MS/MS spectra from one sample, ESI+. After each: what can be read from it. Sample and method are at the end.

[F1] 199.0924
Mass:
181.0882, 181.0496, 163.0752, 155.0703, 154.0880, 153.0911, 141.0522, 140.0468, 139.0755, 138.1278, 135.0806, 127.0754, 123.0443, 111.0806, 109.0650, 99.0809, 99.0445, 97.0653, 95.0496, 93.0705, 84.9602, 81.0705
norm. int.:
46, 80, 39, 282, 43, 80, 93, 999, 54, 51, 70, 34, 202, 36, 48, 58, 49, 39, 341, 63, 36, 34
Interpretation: Fragments with one fitting formula: 99.0809 C6H11O+, 95.0496 C6H7O+, 93.0705 C7H9+. No confident formula. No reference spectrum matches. Retention 63 s.

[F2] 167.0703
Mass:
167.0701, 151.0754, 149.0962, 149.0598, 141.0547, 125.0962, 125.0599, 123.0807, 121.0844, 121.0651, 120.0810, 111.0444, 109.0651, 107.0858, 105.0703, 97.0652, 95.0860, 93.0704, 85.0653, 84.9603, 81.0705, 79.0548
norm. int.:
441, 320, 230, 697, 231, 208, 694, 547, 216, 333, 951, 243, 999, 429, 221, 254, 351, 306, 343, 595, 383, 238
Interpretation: Mass differences fit H2O to 149.0598, C2H2O to 125.0599, CH2O2 to 121.0651, C3H2O3 to 81.0705. Fragments with one fitting formula: 111.0444 C6H7O2+, 109.0651 C7H9O+, 107.0858 C8H11+, 105.0703 C8H9+, 97.0652 C6H9O+, 95.0860 C7H11+, 93.0704 C7H9+, 85.0653 C5H9O+, 81.0705 C6H9+, 79.0548 C6H7+. No confident formula. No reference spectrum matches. Retention 68 s.

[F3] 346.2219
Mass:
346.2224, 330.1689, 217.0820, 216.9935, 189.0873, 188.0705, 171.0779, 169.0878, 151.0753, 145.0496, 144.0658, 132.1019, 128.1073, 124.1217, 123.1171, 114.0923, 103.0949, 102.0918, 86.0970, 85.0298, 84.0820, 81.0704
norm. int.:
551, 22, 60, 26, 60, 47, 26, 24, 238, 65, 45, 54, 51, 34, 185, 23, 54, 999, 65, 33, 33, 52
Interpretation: Likely formula C17H31NO6 ([M+H]+, ion C17H32NO6+). A better scan would help confirm this. Retention 63 s.
Possible structures for C17H31NO6 [M+H]+ (probability): CC1(C)CC(OC(=O)CCC(=O)OCCO)CC(C)(C)N1CCO (in silico): 0.14 | CC1(C)CC(OCCOC(=O)CCC(=O)O)CC(C)(C)N1CCO (in silico): 0.05 | other: 0.81
Annotated peaks: 346.2224 = C17H32NO6+ precursor | 188.0705 = C11H10NO2+ | 151.0753 = C9H11O2+ | 145.0496 = C6H9O4+ | 144.0658 = C6H10NO3+ | 132.1019 = C6H14NO2+ | 128.1073 = C7H14NO+ | 123.1171 = C9H15+ | 102.0918 = C5H12NO+ | 86.0970 = C5H12N+ | 81.0704 = C6H9+

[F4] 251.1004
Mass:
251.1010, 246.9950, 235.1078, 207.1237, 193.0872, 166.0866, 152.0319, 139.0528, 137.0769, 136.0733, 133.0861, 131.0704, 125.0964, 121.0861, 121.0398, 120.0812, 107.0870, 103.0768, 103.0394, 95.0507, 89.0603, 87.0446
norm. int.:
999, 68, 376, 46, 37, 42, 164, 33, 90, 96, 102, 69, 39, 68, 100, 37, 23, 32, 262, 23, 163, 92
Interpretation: Likely formula C10H16N2O4 ([M+Na]+, ion C10H16N2NaO4+). A better scan would help confirm this. Retention 64 s.
Possible structures for C10H16N2O4 [M+Na]+ (probability): 3-(3,6-dioxo-5-propan-2-ylpiperazin-2-yl)propanoic acid, CC(C)C1NC(=O)C(CCC(=O)O)NC1=O: 0.23 | other: 0.77
Annotated peaks: 251.1010 = C10H16N2NaO4+ precursor | 166.0866 = C9H12NO2+ (CH4NNaO2 lost) | 152.0319 = C5H7NNaO3+ (C5H9NO lost) | 136.0733 = C6H11NNaO+ | 133.0861 = C6H13O3+ | 131.0704 = C6H11O3+ | 121.0861 = C5H13O3+ | 121.0398 = C6H5N2O+ | 120.0812 = C8H10N+ | 103.0394 = C4H7O3+ | 89.0603 = C4H9O2+ | 87.0446 = C4H7O2+

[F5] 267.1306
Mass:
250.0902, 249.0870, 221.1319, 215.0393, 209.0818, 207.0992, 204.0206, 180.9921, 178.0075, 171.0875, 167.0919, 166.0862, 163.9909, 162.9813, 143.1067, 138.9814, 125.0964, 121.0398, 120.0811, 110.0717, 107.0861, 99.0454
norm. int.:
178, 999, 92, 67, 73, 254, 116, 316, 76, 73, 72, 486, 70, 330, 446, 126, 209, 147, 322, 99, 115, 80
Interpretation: Fragments with one fitting formula: 107.0861 C8H11+. No confident formula. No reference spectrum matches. Retention 61 s.

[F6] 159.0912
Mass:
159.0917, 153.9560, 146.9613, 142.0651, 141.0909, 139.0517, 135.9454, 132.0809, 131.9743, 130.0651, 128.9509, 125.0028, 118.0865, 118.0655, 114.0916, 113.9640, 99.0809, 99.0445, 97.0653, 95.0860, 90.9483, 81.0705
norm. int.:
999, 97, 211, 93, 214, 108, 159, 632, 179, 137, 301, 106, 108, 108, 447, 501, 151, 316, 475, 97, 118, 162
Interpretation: Ion formula probably C10H11N2+. A better scan would help confirm this. Some main peaks are unassigned, so the spectrum may be mixed. Retention 62 s.

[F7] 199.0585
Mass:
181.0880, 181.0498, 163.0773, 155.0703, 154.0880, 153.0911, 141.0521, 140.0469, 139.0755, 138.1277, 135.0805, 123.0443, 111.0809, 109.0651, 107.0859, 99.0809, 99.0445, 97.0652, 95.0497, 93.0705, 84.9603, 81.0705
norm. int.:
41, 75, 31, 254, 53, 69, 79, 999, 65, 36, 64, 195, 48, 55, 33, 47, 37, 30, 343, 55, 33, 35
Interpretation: Fragments with one fitting formula: 109.0651 C7H9O+. Ranked ion formulas (unconfirmed): C7H12NaO5+ 0.14. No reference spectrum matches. Retention 64 s.

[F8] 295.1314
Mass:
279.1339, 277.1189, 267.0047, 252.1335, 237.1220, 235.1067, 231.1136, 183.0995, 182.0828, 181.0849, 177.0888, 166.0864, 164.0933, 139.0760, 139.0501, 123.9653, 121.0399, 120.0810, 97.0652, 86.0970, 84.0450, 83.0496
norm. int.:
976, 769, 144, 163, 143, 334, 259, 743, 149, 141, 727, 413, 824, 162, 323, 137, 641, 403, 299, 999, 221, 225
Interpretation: Fragments with one fitting formula: 120.0810 C8H10N+, 97.0652 C6H9O+, 86.0970 C5H12N+, 84.0450 C4H6NO+, 83.0496 C5H7O+. No confident formula. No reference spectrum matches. Retention 65 s.

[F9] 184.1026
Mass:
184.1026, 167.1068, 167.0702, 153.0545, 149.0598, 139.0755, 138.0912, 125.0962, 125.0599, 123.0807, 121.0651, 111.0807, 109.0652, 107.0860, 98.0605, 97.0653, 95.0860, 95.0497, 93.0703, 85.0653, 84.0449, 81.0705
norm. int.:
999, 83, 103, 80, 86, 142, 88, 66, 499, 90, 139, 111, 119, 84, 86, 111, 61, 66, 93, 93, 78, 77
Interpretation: Ion formula probably C6H11N6O+. The selected precursor is its M+1 isotope peak. Retention 63 s.

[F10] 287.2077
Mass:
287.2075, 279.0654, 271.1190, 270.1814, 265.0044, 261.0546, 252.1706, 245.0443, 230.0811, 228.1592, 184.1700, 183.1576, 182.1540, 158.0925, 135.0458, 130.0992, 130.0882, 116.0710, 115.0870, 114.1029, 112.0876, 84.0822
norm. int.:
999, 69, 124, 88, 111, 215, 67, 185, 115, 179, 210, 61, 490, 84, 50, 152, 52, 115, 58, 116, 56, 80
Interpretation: Mass differences fit NH3 to 270.1814, H2O + NH3 to 252.1706. Fragments with one fitting formula: 158.0925 C6H12N3O2+, 116.0710 C5H10NO2+, 115.0870 C5H11N2O+. No confident formula. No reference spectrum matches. Retention 69 s.

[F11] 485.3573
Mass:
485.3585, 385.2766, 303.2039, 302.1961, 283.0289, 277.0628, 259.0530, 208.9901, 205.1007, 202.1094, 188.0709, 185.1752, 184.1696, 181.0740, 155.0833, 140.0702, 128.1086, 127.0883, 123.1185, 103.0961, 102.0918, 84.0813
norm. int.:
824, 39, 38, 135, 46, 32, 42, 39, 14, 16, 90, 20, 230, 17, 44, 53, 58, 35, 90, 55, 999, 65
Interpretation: Tentatively CC1(C)CC(OC(=O)CCC(=O)OC2CC(C)(C)N(CCO)C(C)(C)C2)CC(C)(C)N1CCO (C26H48N2O6, [M+H]+). Retention 67 s.
Possible structures for C26H48N2O6 [M+H]+ (probability): CC1(C)CC(OC(=O)CCC(=O)OC2CC(C)(C)N(CCO)C(C)(C)C2)CC(C)(C)N1CCO: 0.70 | CCON1C(C)(C)CC(OC(=O)CCC(=O)OC2CC(C)(C)N(OCC)C(C)(C)C2)CC1(C)C: 0.04 | other: 0.26
Annotated peaks: 485.3585 = C26H49N2O6+ precursor | 302.1961 = C15H28NO5+ | 188.0709 = C11H10NO2+ | 184.1696 = C11H22NO+ | 140.0702 = C7H10NO2+ | 102.0918 = C5H12NO+ | 84.0813 = C5H10N+

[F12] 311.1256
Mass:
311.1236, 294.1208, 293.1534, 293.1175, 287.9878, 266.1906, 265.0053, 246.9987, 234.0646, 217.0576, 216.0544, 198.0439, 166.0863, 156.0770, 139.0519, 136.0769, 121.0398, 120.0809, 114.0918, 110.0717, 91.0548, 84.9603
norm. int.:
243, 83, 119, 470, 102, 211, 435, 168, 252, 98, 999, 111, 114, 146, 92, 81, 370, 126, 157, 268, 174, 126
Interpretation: Fragments with one fitting formula: 156.0770 C6H10N3O2+, 136.0769 C8H10NO+, 120.0809 C8H10N+, 114.0918 C6H12NO+, 91.0548 C7H7+. No confident formula. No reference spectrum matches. Retention 66 s.

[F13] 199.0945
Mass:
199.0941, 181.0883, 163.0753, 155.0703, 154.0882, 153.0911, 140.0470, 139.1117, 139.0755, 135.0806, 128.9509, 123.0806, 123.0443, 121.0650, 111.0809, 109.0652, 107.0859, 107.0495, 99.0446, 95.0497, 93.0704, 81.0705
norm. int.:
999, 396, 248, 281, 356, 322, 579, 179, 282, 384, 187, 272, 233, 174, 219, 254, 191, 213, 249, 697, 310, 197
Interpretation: Ion formula probably C8H16NaO4+. Another ion of the same compound would help confirm this. Retention 69 s.

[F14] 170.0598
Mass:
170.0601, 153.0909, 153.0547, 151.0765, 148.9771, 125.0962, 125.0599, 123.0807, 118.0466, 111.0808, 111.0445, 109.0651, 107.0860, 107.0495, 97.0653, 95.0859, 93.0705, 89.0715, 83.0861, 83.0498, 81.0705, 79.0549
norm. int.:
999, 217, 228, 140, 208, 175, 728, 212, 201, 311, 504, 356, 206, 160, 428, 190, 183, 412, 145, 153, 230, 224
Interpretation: The ion is C11H8NO+. Another ion of the same compound would help confirm this. Some main peaks are unassigned, so the spectrum may be mixed. Retention 62 s.

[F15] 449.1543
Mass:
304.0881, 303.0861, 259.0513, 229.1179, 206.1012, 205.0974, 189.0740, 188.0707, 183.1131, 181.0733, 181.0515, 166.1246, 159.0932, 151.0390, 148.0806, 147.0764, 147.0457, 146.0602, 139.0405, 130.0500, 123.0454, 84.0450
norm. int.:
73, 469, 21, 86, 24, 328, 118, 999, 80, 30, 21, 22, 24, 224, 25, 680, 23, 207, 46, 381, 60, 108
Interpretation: Likely formula C21H24N2O9 ([M+H]+, ion C21H25N2O9+). Retention 66 s.
Possible structures for C21H24N2O9 [M+H]+ (probability): NC(=O)CCC(NCc1c(O)cc(O)c2c1OC(c1ccc(O)c(O)c1)C(O)C2)C(=O)O (in silico): 0.15 | other: 0.85
Annotated peaks: 303.0861 = C16H15O6+ | 229.1179 = C10H17N2O4+ | 205.0974 = C11H13N2O2+ | 188.0707 = C11H10NO2+ | 183.1131 = C9H15N2O2+ | 151.0390 = C8H7O3+ | 147.0764 = C5H11N2O3+ | 146.0602 = C9H8NO+ | 130.0500 = C5H8NO3+ | 84.0450 = C4H6NO+

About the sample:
Listed for the study as a whole: Homo sapiens, environmental samples
Acquired on: Orbitrap (Q-Exactive)
Preparation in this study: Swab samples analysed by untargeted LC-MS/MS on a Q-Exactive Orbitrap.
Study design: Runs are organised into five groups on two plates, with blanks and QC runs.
Material: swab
MassIVE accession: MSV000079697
